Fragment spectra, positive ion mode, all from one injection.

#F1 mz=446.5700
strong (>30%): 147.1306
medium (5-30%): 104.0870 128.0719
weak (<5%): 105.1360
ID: Reads as siloxane background ion. This scan alone may not settle the call. Eluted at 698 s.

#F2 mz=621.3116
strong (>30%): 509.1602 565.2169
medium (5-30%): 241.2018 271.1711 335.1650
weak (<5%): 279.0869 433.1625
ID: The ion is C33H51O7P2+. This scan alone may not settle the call. Much of the strong signal is not assigned to this ion. Eluted at 727 s.

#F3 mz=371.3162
strong (>30%): 101.0598 [C5H9O2+] 111.0443 [C6H7O2+] 129.0550 [C6H9O3+]
medium (5-30%): 147.0656 [C6H11O4+]
ID: Tentatively Di(2-ethylhexyl) adipate, CCCCC(CC)COC(=O)CCCCC(=O)OCC(CC)CCCC (C22H42O4, [M+H]+). Class: Fatty Acyls. Eluted at 710 s.
Chance of each structure for C22H42O4 [M+H]+: 67% Di(2-ethylhexyl) adipate, CCCCC(CC)COC(=O)CCCCC(=O)OCC(CC)CCCC | 11% Dioctyl adipate, CCCCCCCCOC(=O)CCCCC(=O)OCCCCCCCC | 22% other

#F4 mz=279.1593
strong (>30%): 149.0238 [C8H5O3+ (loss of C8H18O)] 223.0525
medium (5-30%): 279.1578 [precursor]
ID: [M+H]+ of C16H22O4; a weak lead is Dibutyl phthalate, CCCCOC(=O)c1ccccc1C(=O)OCCCC or something close to it. Class: Benzene and substituted derivatives. Eluted at 723 s.
Chance of each structure for C16H22O4 [M+H]+: 51% Dibutyl phthalate, CCCCOC(=O)c1ccccc1C(=O)OCCCC | 9% Diisobutyl phthalate, CC(C)COC(=O)c1ccccc1C(=O)OCC(C)C | 4% Octyl hydrogen phthalate, CCCCCCCCOC(=O)c1ccccc1C(=O)O | 36% other

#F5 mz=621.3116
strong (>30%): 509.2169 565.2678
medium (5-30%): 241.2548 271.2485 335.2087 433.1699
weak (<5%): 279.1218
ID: The ion is C33H51O7P2+. This scan alone may not settle the call. Eluted at 718 s.

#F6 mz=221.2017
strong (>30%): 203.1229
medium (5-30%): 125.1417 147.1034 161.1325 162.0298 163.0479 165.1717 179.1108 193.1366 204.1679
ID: Low-mass fragments fit 161.1325 C12H17+. Eluted at 752 s.

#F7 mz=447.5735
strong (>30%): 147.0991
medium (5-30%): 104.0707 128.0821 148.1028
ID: Low-mass fragments fit 128.0821 C5H10N3O+, 104.0707 C4H10NO2+. Eluted at 708 s.

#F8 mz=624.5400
strong (>30%): 133.0862 177.1125 327.2021 [C14H31O8+]
medium (5-30%): 221.1391 239.1496 [C10H23O6+] 283.1755 [C12H27O7+] 467.3586 [C24H51O8+ (loss of C10H23N)] 624.5419 [precursor]
weak (<5%): 117.0912 [C6H13O2+]
ID: Best ion formula, uncertain: C34H74NO8+. Eluted at 756 s.
Chance of each structure for C34H70O8 [M+NH4]+: 29% CCCCCCCCCCOCCOCCOCCOCCOCCOCCOCCOCCCCCCCCCC | 71% other

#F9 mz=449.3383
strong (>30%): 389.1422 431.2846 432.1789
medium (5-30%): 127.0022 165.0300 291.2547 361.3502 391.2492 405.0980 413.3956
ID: Best ion formula, uncertain: C26H45N2O4+. This scan alone may not settle the call. Eluted at 670 s.

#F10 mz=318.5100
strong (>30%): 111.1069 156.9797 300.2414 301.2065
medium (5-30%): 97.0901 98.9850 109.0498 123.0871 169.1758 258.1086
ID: Low-mass fragments fit 109.0498 C3H9O4+. Eluted at 732 s.

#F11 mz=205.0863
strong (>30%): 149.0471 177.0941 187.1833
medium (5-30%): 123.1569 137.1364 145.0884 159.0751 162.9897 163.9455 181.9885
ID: Best ion formula, uncertain: C12H13O3+. This scan alone may not settle the call. Much of the strong signal is not assigned to this ion. Eluted at 764 s.

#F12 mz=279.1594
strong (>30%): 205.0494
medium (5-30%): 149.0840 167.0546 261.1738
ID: Best ion formula, uncertain: C16H23O4+. This scan alone may not settle the call. Much of the strong signal is not assigned to this ion. Eluted at 705 s.

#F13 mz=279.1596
strong (>30%): 149.0238 [C8H5O3+ (loss of C8H18O)]
medium (5-30%): 279.1575 [precursor]
ID: [M+H]+ of C16H22O4; a weak lead is Dibutyl phthalate, CCCCOC(=O)c1ccccc1C(=O)OCCCC or something close to it. Class: Benzene and substituted derivatives. Eluted at 714 s.
Chance of each structure for C16H22O4 [M+H]+: 51% Dibutyl phthalate, CCCCOC(=O)c1ccccc1C(=O)OCCCC | 7% Diisobutyl phthalate, CC(C)COC(=O)c1ccccc1C(=O)OCC(C)C | 5% MEHP, CCCCC(CC)COC(=O)c1ccccc1C(=O)O | 37% other

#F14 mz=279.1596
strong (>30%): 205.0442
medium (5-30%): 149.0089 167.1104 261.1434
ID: The ion is C16H23O4+. This scan alone may not settle the call. Much of the strong signal is not assigned to this ion. Eluted at 715 s.

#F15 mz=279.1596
strong (>30%): 149.0238 [C8H5O3+ (loss of C8H18O)]
medium (5-30%): 279.1577 [precursor]
ID: [M+H]+ of C16H22O4; a weak lead is Dibutyl phthalate, CCCCOC(=O)c1ccccc1C(=O)OCCCC or something close to it. Class: Benzene and substituted derivatives. Eluted at 691 s.
Chance of each structure for C16H22O4 [M+H]+: 51% Dibutyl phthalate, CCCCOC(=O)c1ccccc1C(=O)OCCCC | 7% Diisobutyl phthalate, CC(C)COC(=O)c1ccccc1C(=O)OCC(C)C | 5% MEHP, CCCCC(CC)COC(=O)c1ccccc1C(=O)O | 37% other

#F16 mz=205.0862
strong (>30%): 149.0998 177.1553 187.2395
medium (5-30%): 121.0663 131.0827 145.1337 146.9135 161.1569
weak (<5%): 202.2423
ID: Best ion formula, uncertain: C12H13O3+. This scan alone may not settle the call. Much of the strong signal is not assigned to this ion. Eluted at 675 s.

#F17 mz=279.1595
strong (>30%): 149.0237 [C8H5O3+ (loss of C8H18O)]
medium (5-30%): 279.1575 [precursor]
ID: [M+H]+ of C16H22O4; a weak lead is Dibutyl phthalate, CCCCOC(=O)c1ccccc1C(=O)OCCCC or something close to it. Class: Benzene and substituted derivatives. Eluted at 775 s.
Chance of each structure for C16H22O4 [M+H]+: 51% Dibutyl phthalate, CCCCOC(=O)c1ccccc1C(=O)OCCCC | 7% Diisobutyl phthalate, CC(C)COC(=O)c1ccccc1C(=O)OCC(C)C | 5% MEHP, CCCCC(CC)COC(=O)c1ccccc1C(=O)O | 37% other

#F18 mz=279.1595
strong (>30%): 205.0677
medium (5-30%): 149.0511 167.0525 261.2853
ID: The ion is C16H23O4+. This scan alone may not settle the call. Much of the strong signal is not assigned to this ion. Eluted at 736 s.

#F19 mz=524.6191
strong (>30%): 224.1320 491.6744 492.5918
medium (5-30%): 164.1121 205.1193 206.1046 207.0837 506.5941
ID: Reads as inorganic or metal-containing ion. This scan alone may not settle the call. Eluted at 704 s.

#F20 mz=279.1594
strong (>30%): 149.0238 [C8H5O3+ (loss of C8H18O)]
medium (5-30%): 279.1575 [precursor]
weak (<5%): 109.1015 [C8H13+ (loss of C8H10O4)]
ID: [M+H]+ of C16H22O4; a weak lead is Dibutyl phthalate, CCCCOC(=O)c1ccccc1C(=O)OCCCC or something close to it. Class: Benzene and substituted derivatives. Eluted at 705 s.
Chance of each structure for C16H22O4 [M+H]+: 51% Dibutyl phthalate, CCCCOC(=O)c1ccccc1C(=O)OCCCC | 7% Diisobutyl phthalate, CC(C)COC(=O)c1ccccc1C(=O)OCC(C)C | 5% MEHP, CCCCC(CC)COC(=O)c1ccccc1C(=O)O | 37% other

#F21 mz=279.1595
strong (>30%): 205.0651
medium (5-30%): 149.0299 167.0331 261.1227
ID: The ion is C16H23O4+. This scan alone may not settle the call. Much of the strong signal is not assigned to this ion. Eluted at 776 s.

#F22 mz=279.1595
strong (>30%): 149.0238 [C8H5O3+ (loss of C8H18O)]
medium (5-30%): 279.1571 [precursor]
ID: [M+H]+ of C16H22O4; a weak lead is Dibutyl phthalate, CCCCOC(=O)c1ccccc1C(=O)OCCCC or something close to it. Class: Benzene and substituted derivatives. Eluted at 754 s.
Chance of each structure for C16H22O4 [M+H]+: 51% Dibutyl phthalate, CCCCOC(=O)c1ccccc1C(=O)OCCCC | 7% Diisobutyl phthalate, CC(C)COC(=O)c1ccccc1C(=O)OCC(C)C | 5% MEHP, CCCCC(CC)COC(=O)c1ccccc1C(=O)O | 37% other

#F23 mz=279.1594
strong (>30%): 149.0237 [C8H5O3+ (loss of C8H18O)]
medium (5-30%): 279.1572 [precursor]
weak (<5%): 261.1852
ID: [M+H]+ of C16H22O4; a weak lead is Dibutyl phthalate, CCCCOC(=O)c1ccccc1C(=O)OCCCC or something close to it. Class: Benzene and substituted derivatives. Eluted at 744 s.
Chance of each structure for C16H22O4 [M+H]+: 50% Dibutyl phthalate, CCCCOC(=O)c1ccccc1C(=O)OCCCC | 7% Diisobutyl phthalate, CC(C)COC(=O)c1ccccc1C(=O)OCC(C)C | 5% MEHP, CCCCC(CC)COC(=O)c1ccccc1C(=O)O | 38% other

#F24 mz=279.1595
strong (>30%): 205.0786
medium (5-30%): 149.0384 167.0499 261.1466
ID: The ion is C16H23O4+. This scan alone may not settle the call. Much of the strong signal is not assigned to this ion. Eluted at 755 s.

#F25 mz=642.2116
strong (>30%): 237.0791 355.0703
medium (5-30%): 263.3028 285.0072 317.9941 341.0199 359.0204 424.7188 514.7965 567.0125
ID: Reads as siloxane background ion. This scan alone may not settle the call. Eluted at 776 s.

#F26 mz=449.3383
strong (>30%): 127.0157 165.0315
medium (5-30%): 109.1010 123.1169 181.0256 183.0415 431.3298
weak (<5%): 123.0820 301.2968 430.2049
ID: Best ion formula, uncertain: C26H45N2O4+. This scan alone may not settle the call. Much of the strong signal is not assigned to this ion. Eluted at 669 s.

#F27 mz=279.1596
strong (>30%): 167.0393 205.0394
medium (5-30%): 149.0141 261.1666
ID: The ion is C16H23O4+. This scan alone may not settle the call. Much of the strong signal is not assigned to this ion. Eluted at 691 s.

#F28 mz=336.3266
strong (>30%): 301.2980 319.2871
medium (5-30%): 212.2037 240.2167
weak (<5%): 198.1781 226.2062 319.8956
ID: Best ion formula, uncertain: C22H42NO+. Eluted at 716 s.

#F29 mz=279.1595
strong (>30%): 149.0236 [C8H5O3+ (loss of C8H18O)]
medium (5-30%): 279.1580 [precursor]
ID: Ion C16H23O4+, likely [M+H]+ of C16H22O4; structure open. Class: Benzene and substituted derivatives. This scan alone may not settle the call. Eluted at 765 s.
Chance of each structure for C16H22O4 [M+H]+: 30% Dibutyl phthalate, CCCCOC(=O)c1ccccc1C(=O)OCCCC | 7% Diisobutyl phthalate, CC(C)COC(=O)c1ccccc1C(=O)OCC(C)C | 4% Octyl hydrogen phthalate, CCCCCCCCOC(=O)c1ccccc1C(=O)O | 59% other

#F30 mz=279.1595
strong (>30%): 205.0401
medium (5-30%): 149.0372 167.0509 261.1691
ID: The ion is C16H23O4+. This scan alone may not settle the call. Much of the strong signal is not assigned to this ion. Eluted at 680 s.

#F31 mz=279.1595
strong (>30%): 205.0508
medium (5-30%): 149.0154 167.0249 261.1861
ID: The ion is C16H23O4+. This scan alone may not settle the call. Much of the strong signal is not assigned to this ion. Eluted at 665 s.

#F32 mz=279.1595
strong (>30%): 149.0237 [C8H5O3+ (loss of C8H18O)]
medium (5-30%): 279.1572 [precursor]
ID: [M+H]+ of C16H22O4; a weak lead is Dibutyl phthalate, CCCCOC(=O)c1ccccc1C(=O)OCCCC or something close to it. Class: Benzene and substituted derivatives. Eluted at 680 s.
Chance of each structure for C16H22O4 [M+H]+: 51% Dibutyl phthalate, CCCCOC(=O)c1ccccc1C(=O)OCCCC | 7% Diisobutyl phthalate, CC(C)COC(=O)c1ccccc1C(=O)OCC(C)C | 5% MEHP, CCCCC(CC)COC(=O)c1ccccc1C(=O)O | 37% other

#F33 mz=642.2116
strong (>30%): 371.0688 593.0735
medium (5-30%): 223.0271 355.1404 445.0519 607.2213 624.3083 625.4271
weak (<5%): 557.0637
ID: Reads as siloxane background ion. This scan alone may not settle the call. Eluted at 786 s.

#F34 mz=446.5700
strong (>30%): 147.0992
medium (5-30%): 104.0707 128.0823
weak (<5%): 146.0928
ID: Reads as siloxane background ion. This scan alone may not settle the call. Eluted at 707 s.

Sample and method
Instrument: LTQ Velos ETD
Run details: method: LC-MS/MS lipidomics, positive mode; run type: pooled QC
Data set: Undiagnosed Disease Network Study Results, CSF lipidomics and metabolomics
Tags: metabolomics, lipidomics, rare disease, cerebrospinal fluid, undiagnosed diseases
